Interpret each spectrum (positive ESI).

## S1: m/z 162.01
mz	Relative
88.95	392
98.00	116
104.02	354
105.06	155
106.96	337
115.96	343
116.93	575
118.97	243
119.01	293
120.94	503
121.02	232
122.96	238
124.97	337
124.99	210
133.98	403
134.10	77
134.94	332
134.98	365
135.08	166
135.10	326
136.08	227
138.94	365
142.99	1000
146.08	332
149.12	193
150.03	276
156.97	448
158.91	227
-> Reads as inorganic or metal-containing ion. Eluted at 13.8 min.

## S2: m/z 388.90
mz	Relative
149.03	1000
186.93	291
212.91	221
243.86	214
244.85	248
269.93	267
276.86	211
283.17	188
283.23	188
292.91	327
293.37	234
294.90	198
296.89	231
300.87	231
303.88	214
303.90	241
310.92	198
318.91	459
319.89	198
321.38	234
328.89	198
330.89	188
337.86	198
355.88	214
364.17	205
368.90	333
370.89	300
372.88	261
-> Reads as inorganic or metal-containing ion. Eluted at 13.5 min.

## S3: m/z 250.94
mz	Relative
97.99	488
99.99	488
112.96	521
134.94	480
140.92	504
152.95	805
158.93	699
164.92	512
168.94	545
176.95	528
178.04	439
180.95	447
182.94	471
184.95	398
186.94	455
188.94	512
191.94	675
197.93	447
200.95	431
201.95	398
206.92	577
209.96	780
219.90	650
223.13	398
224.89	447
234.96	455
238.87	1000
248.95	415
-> Reads as inorganic or metal-containing ion. Eluted at 13.5 min.

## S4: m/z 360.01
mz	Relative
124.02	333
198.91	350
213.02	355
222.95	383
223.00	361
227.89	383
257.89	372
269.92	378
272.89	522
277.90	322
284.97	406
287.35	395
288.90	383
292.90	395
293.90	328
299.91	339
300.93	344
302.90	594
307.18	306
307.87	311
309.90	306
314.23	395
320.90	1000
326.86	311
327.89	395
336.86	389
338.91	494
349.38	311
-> Reads as inorganic or metal-containing ion. Eluted at 13.6 min.

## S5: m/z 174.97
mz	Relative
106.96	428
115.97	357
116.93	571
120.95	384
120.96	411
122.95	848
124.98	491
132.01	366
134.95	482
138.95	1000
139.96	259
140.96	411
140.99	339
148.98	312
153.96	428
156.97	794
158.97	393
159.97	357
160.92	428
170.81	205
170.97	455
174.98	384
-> Reads as inorganic or metal-containing ion. Eluted at 13.7 min.

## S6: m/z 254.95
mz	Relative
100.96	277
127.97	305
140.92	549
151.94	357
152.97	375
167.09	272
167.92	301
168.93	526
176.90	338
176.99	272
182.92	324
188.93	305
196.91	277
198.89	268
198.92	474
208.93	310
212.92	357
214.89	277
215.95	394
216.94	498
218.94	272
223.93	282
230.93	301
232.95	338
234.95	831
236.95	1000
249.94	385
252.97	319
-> Reads as inorganic or metal-containing ion. Eluted at 13.9 min.

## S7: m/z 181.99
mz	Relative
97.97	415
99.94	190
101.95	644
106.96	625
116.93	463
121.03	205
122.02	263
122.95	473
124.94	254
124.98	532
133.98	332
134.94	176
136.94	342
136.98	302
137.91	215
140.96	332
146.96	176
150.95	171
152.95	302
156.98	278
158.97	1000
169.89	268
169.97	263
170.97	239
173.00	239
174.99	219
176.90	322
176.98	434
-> Reads as inorganic or metal-containing ion. Eluted at 13.6 min.

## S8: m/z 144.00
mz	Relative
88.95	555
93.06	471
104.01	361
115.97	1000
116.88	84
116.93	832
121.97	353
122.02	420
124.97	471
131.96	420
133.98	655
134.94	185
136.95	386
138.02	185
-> Reads as inorganic or metal-containing ion. Eluted at 13.8 min.

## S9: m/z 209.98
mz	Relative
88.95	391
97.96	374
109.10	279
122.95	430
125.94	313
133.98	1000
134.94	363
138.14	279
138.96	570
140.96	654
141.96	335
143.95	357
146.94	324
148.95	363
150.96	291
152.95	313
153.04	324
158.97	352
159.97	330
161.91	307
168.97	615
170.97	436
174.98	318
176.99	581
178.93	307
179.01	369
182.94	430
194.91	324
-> Reads as inorganic or metal-containing ion. Eluted at 13.6 min.

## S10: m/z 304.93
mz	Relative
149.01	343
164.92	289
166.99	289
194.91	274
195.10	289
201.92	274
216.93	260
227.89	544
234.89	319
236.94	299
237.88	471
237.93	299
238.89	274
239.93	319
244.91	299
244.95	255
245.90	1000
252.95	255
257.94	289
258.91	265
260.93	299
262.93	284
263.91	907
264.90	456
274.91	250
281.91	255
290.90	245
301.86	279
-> Reads as inorganic or metal-containing ion. Eluted at 13.9 min.

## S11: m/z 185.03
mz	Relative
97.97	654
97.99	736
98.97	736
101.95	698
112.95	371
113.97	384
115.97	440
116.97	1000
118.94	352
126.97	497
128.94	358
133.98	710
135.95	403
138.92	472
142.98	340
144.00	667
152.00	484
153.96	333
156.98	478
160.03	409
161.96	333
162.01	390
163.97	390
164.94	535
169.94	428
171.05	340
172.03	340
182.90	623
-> Reads as inorganic or metal-containing ion. Eluted at 13.7 min.

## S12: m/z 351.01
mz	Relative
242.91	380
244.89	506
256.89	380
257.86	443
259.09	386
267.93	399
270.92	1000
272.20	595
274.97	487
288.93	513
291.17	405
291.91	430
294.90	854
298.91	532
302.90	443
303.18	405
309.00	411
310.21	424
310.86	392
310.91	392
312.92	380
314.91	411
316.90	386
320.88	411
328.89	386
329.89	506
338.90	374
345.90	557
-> Reads as inorganic or metal-containing ion. Eluted at 13.7 min.

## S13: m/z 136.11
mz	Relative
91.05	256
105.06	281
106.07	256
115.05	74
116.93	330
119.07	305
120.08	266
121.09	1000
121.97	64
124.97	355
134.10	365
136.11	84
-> Ion formula C9H14N+; adduct and structure open. Eluted at 13.6 min.

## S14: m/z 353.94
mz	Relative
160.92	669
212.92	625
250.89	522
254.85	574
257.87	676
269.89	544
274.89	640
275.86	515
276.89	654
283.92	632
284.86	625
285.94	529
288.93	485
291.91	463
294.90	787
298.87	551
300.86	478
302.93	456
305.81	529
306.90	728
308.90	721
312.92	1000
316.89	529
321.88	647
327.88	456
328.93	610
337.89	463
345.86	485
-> Reads as inorganic or metal-containing ion. Eluted at 13.4 min.

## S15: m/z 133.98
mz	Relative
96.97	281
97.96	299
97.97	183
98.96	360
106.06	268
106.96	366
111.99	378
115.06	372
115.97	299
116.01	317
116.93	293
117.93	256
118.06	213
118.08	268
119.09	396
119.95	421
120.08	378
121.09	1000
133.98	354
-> Reads as inorganic or metal-containing ion. A better scan would help confirm this. Eluted at 13.6 min.

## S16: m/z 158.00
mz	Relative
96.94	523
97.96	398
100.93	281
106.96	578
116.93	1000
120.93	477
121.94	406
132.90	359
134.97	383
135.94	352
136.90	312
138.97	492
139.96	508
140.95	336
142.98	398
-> Reads as inorganic or metal-containing ion. Eluted at 13.7 min.

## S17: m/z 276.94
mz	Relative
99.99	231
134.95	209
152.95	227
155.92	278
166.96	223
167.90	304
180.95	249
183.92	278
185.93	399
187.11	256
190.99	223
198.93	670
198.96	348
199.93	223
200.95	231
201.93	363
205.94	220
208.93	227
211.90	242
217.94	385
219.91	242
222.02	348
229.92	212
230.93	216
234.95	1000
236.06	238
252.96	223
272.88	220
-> Reads as inorganic or metal-containing ion. Eluted at 13.8 min.

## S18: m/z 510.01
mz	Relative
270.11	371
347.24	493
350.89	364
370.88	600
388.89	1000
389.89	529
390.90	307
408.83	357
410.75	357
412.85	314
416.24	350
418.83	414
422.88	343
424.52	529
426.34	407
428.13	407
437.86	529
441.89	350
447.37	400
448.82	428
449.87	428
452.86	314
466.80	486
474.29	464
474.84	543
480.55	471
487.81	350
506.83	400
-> Reads as inorganic or metal-containing ion. Eluted at 13.8 min.

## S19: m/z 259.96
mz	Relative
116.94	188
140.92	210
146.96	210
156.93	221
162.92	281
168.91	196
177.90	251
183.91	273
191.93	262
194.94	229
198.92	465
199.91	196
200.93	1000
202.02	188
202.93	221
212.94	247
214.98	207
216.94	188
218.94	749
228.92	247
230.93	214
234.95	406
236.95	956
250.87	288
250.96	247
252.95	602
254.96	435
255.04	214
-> Reads as inorganic or metal-containing ion. Eluted at 13.5 min.

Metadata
Organism or sample type: Homo sapiens
Acquired on: maXis
Sample: clinical group: cystic fibrosis; method: Bruker maXis qTOF, positive mode, LC-MS/MS; material: sputum; extract: ethyl acetate then methanol
Data set: CF Sputum Samples Exacerbation Longitudinal
